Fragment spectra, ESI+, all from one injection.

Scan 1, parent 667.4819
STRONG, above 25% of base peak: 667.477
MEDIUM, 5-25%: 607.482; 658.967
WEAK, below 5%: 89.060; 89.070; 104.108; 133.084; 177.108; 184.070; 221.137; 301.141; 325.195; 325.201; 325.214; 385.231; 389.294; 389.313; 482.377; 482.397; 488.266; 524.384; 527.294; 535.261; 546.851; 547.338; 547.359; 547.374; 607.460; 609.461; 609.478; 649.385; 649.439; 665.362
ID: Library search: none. No confident formula. Losses from the precursor: C2H4O2 to 607.460. By mass alone: 104.108 C5H14NO+, 89.070 C3H9N2O+, 89.060 C4H9O2+. Retention 2.5 min.

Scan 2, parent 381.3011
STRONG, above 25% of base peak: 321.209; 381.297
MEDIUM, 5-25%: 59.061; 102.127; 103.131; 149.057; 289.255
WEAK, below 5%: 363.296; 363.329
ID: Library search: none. No confident formula. By mass alone: 102.127 C6H16N+, 59.061 C2H7N2+. Retention 2.6 min.

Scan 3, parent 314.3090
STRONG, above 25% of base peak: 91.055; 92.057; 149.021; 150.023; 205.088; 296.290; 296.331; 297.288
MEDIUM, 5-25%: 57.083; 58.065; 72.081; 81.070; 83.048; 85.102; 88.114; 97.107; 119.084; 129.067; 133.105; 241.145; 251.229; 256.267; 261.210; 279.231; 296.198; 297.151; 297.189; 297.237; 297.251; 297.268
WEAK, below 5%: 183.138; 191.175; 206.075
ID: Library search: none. No confident formula. By mass alone: 91.055 C7H7+, 85.102 C6H13+, 81.070 C6H9+, 72.081 C4H10N+, 58.065 C3H8N+. Possible markers: 91.055 (benzyl or tropylium). Retention 2.8 min.

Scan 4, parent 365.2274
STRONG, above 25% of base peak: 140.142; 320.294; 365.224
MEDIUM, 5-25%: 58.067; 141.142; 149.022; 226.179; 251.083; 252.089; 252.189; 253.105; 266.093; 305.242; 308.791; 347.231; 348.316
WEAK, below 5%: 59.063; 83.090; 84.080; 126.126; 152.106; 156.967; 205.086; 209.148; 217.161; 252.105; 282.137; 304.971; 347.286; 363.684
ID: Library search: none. No confident formula. By mass alone: 140.142 C9H18N+, 84.080 C5H10N+. Retention 2.8 min.

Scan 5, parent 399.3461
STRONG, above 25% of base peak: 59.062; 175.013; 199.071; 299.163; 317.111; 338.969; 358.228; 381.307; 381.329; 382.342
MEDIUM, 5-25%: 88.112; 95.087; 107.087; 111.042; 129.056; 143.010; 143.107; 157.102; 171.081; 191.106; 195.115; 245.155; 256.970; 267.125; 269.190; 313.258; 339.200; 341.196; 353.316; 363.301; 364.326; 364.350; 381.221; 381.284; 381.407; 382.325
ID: Ion formula probably C24H47O4+. Retention 3.3 min.

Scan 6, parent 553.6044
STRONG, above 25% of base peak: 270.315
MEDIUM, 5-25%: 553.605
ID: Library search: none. Formula candidates: C36H77N2O+ (score 0.17, explains 48%). Retention 3.5 min.

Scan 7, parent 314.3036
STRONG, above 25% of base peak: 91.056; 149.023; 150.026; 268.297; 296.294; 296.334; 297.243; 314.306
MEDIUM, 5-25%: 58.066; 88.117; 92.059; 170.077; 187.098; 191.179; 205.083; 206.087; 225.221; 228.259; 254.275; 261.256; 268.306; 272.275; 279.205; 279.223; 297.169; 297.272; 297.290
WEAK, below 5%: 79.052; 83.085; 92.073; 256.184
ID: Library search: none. No confident formula. Losses from the precursor: H2O to 296.294, CH2O2 to 268.297. By mass alone: 83.085 C6H11+, 58.066 C3H8N+. Retention 3.6 min.

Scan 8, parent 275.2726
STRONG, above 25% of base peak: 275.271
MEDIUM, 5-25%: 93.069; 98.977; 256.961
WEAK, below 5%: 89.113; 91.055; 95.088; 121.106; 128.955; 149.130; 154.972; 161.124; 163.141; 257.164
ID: Ion formula probably C20H35+. Possibly formed in the source. Retention 3.6 min.

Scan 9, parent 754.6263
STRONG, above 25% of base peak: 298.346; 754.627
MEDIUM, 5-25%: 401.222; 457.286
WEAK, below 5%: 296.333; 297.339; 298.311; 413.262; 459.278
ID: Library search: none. Formula candidates: C48H85NO3P+ (score 0.15, explains 84%). Retention 3.8 min.

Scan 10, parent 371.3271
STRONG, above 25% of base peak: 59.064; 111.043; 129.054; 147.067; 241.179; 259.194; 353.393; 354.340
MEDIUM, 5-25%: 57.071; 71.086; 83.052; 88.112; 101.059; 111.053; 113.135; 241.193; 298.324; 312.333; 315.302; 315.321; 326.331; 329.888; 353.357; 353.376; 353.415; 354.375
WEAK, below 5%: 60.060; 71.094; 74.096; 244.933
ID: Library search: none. No confident formula. By mass alone: 88.112 C5H14N+, 71.086 C5H11+. Retention 3.8 min.

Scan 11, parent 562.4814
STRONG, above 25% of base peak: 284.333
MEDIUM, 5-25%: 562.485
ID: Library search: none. Formula candidates: C35H64NO4+ (score 0.67, explains 63%). Retention 3.9 min.

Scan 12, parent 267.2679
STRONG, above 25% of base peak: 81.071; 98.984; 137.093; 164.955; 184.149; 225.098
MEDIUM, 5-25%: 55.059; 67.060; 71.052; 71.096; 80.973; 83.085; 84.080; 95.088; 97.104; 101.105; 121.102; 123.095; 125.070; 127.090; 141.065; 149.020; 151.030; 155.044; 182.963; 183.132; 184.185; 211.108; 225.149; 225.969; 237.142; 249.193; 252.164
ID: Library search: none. No confident formula. By mass alone: 83.085 C6H11+. Retention 4.3 min.

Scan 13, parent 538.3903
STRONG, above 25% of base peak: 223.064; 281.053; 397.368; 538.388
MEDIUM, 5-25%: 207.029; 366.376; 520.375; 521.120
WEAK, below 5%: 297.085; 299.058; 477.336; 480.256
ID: Tentatively the lipid LPE 22:0 (C27H56NO7P, [M+H]+). Retention 4.4 min.

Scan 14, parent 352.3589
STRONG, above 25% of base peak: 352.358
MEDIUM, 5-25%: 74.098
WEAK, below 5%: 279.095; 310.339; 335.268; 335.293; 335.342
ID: Ion formula probably C23H46NO+. This scan alone may not settle the call. Retention 5.0 min.

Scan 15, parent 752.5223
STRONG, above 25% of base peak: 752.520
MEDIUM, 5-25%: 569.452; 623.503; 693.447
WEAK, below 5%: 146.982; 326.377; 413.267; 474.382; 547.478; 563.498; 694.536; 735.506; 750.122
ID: Ion C40H76NNaO8P+, likely [M+Na]+ of C40H76NO8P; structure open. This scan alone may not settle the call. (p = 0.88). Retention 5.6 min.
Peak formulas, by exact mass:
  146.982 = C2H5NaO4P+
  326.377 = C22H48N+
  693.447 = C37H67NaO8P+
  752.520 = precursor

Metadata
Organism or sample type: Mus musculus
Study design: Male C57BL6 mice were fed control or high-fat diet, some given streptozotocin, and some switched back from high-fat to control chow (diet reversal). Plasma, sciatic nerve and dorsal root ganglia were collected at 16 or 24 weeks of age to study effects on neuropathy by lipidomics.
Time: 24 weeks of age
Treatment: high-fat diet, diet reversed to control
Strain: C57BL/6
Material: sciatic nerve
Dataset: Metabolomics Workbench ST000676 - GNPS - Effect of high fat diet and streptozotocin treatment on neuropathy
